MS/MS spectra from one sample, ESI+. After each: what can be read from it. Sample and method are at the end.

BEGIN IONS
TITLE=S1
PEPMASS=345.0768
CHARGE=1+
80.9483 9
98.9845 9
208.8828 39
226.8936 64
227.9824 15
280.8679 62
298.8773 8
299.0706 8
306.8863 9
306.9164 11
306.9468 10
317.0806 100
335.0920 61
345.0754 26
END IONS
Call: Likely inorganic or metal-containing ion. Eluted at 2.8 min.

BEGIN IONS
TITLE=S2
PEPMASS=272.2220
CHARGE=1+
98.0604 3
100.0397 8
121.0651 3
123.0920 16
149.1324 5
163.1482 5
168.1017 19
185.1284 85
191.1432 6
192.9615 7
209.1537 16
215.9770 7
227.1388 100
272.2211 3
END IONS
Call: Best ion formula, uncertain: C15H30NO3+. Much of the strong signal is not assigned to this ion. Eluted at 2.8 min.

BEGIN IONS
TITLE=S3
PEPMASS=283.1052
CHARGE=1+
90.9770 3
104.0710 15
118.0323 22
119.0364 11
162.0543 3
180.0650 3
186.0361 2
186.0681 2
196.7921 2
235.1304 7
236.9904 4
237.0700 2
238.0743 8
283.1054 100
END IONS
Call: Best ion formula, uncertain: C14H16N2NaO3+. A better scan would help confirm this. Eluted at 2.7 min.

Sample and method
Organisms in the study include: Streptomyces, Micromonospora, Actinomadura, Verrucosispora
Mass spectrometer: Q Exactive
Preparation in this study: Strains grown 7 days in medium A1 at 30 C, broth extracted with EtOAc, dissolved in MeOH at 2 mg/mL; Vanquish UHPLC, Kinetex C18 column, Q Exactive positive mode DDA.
Strain: PTE-040
Method: Q Exactive, C18, positive mode
Material: bacterial culture crude extract
Medium: medium A1
Time: 7 days
Extract: ethyl acetate
Data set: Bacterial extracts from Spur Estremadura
